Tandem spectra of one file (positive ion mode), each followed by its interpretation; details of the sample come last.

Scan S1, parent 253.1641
* 56.965|76
* 59.050|999 = C3H7O+
* 84.960|96
* 86.097|66
* 89.060|677 = C4H9O2+
* 103.075|852 = C5H11O2+
* 133.086|259
* 147.101|107 = C7H15O3+
* 157.017|51
* 175.028|62
* 185.012|147
* 203.022|484
* 203.934|73
* 204.090|52
* 221.034|74
* 226.937|74
* 230.070|98
* 230.930|81
* 234.951|465
* 248.081|113
* 248.940|205
* 253.162|50 = precursor
[M+H]+ of C11H24O6; best candidate, uncertain: 2,5,8,11,14-Pentaoxahexadecan-16-ol, COCCOCCOCCOCCOCCO. tR 1.9 min.
Possible structures for C11H24O6 [M+H]+ (probability): 2,5,8,11,14-Pentaoxahexadecan-16-ol, COCCOCCOCCOCCOCCO 0.56 | none of these 0.44

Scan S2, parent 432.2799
* 70.066|109
* 87.044|91 = C4H7O2+
* 89.060|999 = C4H9O2+ (piece *CCOCCO)
* 133.086|658
* 177.112|189 = C8H17O4+ (piece *CCOCCOCCOCCO)
* 415.253|115 = C18H39O10+ (NH3 lost)
Likely Nonaethylene glycol, OCCOCCOCCOCCOCCOCCOCCOCCOCCO (C18H38O10, [M+NH4]+). Likely class: Organooxygen compounds. tR 1.9 min.
Possible structures for C18H38O10 [M+NH4]+ (probability): Nonaethylene glycol, OCCOCCOCCOCCOCCOCCOCCOCCOCCO 0.86 | none of these 0.14

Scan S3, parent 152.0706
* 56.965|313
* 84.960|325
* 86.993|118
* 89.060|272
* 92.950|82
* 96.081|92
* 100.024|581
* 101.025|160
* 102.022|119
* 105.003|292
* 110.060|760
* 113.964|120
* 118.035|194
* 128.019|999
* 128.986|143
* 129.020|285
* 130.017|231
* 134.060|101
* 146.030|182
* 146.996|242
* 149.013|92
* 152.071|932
Ion C8H10NO2+, likely [M+H]+ of C8H9NO2; structure open. Much of the strong signal is not assigned to this ion. tR 1.9 min.

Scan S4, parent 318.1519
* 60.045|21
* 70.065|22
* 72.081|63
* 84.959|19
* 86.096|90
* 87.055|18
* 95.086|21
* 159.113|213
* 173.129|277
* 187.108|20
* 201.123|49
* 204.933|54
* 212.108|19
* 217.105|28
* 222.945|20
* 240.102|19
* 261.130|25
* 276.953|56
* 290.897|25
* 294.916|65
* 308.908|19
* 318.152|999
Best ion formula, uncertain: C18H24NO2S+. A better scan would help confirm this. tR 1.9 min.

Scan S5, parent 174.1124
* 86.096|999 = C5H12N+ (C3H4O3 lost)
* 128.107|434 = C7H14NO+ (CH2O2 lost)
* 132.102|153 = C6H14NO2+ (C2H2O lost)
Tentatively N-acetyl-l-leucine, CC(=O)NC(CC(C)C)C(=O)O or a related isomer (C8H15NO3, [M+H]+). Likely class: Carboxylic acids and derivatives. tR 1.9 min.
Possible structures for C8H15NO3 [M+H]+ (probability): N-acetyl-l-leucine, CC(=O)NC(CC(C)C)C(=O)O 0.64 | N-Acetyl-allo-isoleucine, CCC(C)C(NC(C)=O)C(=O)O 0.06 | N-acetyl-d-norleucine, CCCCC(NC(C)=O)C(=O)O 0.06 | none of these 0.24

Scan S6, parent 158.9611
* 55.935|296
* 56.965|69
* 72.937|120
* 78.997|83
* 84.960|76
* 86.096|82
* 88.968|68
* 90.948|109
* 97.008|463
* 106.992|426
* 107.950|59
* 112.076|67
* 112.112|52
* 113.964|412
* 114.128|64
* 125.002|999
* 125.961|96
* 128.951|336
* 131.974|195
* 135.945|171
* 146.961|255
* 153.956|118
Likely iron adduct ion: FeC3H5NO3+. tR 2.0 min.

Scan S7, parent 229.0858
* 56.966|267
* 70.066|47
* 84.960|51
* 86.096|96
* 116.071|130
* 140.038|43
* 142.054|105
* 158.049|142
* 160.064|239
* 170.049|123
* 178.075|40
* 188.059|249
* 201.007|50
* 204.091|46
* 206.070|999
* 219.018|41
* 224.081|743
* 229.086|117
Likely calcium adduct ion: CaC8H17N2O3+. tR 2.0 min.

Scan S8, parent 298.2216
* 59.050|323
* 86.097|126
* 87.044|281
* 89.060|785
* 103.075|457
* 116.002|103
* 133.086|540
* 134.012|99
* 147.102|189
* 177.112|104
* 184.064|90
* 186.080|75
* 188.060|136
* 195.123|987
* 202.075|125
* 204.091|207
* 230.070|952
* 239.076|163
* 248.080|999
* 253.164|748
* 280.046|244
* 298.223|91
Precursor loses C2H7N to 253.164. Small ions: 89.060 C4H9O2+, 87.044 C4H7O2+, 86.097 C5H12N+, 59.050 C3H7O+. No formula scored well. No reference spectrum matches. tR 2.0 min.

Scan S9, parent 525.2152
* 305.157|204 = C12H26NaO7+
* 349.185|64
* 363.163|999 = C14H28NaO9+
* 364.165|74
* 525.215|921 = precursor
Best ion formula, uncertain: C20H38NaO14+. tR 2.0 min.

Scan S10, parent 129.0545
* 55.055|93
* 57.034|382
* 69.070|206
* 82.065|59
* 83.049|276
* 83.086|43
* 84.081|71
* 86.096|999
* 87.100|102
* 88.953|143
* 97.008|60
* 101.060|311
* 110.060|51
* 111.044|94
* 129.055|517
Precursor loses CO to 101.060, CH2O2 to 83.049. Small ions: 83.049 C5H7O+, 69.070 C5H9+, 57.034 C3H5O+, 55.055 C4H7+. No formula scored well. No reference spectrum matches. tR 2.0 min.

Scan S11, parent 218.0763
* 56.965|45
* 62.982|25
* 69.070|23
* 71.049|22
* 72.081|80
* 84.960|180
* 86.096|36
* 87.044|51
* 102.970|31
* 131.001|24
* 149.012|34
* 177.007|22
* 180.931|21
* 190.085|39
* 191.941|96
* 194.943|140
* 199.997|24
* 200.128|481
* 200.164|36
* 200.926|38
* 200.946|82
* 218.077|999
Small ions: 87.044 C4H7O2+. No formula scored well. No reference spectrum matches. tR 2.0 min.

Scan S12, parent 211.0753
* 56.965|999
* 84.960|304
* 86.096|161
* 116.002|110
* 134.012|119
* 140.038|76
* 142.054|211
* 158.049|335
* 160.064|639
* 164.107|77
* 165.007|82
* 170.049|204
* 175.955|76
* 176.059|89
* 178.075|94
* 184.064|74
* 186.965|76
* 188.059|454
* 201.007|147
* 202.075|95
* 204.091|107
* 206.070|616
Likely calcium adduct ion: CaC8H15N2O2+. tR 2.0 min.

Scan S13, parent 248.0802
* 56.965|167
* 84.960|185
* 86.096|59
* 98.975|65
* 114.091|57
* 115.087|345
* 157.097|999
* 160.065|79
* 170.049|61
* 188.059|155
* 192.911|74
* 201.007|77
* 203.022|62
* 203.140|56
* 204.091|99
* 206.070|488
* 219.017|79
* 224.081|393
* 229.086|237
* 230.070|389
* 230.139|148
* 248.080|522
Precursor loses H2O to 230.070, C2H2O to 206.070, C2H4O2 to 188.059. Small ions: 157.097 C7H13N2O2+, 115.087 C5H11N2O+, 86.096 C5H12N+. Tentative formulas, best first: C7H14N5O3S+ (score 0.49, explains 66%). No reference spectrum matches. tR 2.0 min.

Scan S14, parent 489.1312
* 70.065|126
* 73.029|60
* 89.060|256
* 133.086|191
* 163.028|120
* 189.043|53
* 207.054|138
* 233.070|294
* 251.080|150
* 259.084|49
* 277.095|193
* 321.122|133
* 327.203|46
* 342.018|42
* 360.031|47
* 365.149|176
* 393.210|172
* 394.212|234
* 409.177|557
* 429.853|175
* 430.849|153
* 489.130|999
Precursor loses SO3 to 409.177. Small ions: 89.060 C4H9O2+, 73.029 C3H5O2+, 70.065 C4H8N+. No formula scored well. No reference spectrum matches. tR 2.0 min.

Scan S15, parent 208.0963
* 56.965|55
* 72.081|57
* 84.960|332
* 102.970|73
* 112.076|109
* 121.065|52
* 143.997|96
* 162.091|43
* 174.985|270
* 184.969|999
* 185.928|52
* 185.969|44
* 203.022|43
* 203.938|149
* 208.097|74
Best ion formula, uncertain: C11H14NO3+. Much of the strong signal is not assigned to this ion. tR 2.0 min.

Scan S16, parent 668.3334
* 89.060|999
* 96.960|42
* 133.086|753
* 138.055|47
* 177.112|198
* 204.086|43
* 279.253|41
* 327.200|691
Small ions: 89.060 C4H9O2+. No formula scored well. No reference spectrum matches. tR 2.0 min.

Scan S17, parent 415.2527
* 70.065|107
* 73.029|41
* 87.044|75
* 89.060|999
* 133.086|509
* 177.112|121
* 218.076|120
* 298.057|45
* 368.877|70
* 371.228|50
Small ions: 89.060 C4H9O2+, 87.044 C4H7O2+, 70.065 C4H8N+. No formula scored well. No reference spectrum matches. tR 2.0 min.

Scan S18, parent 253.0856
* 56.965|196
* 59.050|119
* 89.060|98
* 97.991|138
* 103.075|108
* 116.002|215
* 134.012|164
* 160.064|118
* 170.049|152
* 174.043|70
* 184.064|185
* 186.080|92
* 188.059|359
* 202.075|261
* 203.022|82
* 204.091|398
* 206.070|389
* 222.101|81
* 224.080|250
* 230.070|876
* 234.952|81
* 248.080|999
Likely calcium adduct ion: CaC10H17N2O3+. tR 2.0 min.

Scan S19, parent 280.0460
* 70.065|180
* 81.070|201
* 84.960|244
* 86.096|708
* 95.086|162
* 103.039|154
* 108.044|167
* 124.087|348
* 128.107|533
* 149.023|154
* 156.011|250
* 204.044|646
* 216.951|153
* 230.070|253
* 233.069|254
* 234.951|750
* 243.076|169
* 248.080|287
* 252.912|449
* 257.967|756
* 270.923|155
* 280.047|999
Small ions: 108.044 C6H6NO+, 70.065 C4H8N+. No formula scored well. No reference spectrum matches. tR 2.0 min.

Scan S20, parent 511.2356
* 349.183|374 = C14H30NaO8+
* 350.187|22
* 511.236|999 = precursor
Ion C20H40NaO13+, likely [M+Na]+ of C20H40O13; structure open. Another ion of the same compound would help confirm this. tR 2.0 min.

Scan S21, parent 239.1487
* 84.960|68
* 89.060|999 = C4H9O2+ (piece *CCOCCO)
* 133.086|364
* 234.962|41
* 239.148|45 = precursor
Likely pentaethylene glycol, OCCOCCOCCOCCOCCO (C10H22O6, [M+H]+). tR 2.0 min.
Possible structures for C10H22O6 [M+H]+ (probability): pentaethylene glycol, OCCOCCOCCOCCOCCO 0.86 | none of these 0.14

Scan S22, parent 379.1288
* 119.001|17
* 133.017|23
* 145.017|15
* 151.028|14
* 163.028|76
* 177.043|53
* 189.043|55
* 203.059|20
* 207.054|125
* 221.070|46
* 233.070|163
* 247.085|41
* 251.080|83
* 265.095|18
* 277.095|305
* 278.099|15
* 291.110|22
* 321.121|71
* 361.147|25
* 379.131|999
Reads as metal adduct ion. tR 2.0 min.

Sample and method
Organism: Homo sapiens
Acquired on: Q Exactive
Study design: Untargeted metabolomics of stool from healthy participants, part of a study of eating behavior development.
This injection: material: stool; clinical group: healthy; extract: ethanol-water (9:1); method: C18 RP-UHPLC, Q Exactive, positive mode
Data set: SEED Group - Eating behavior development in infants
Tags: Metabolomics
Accession: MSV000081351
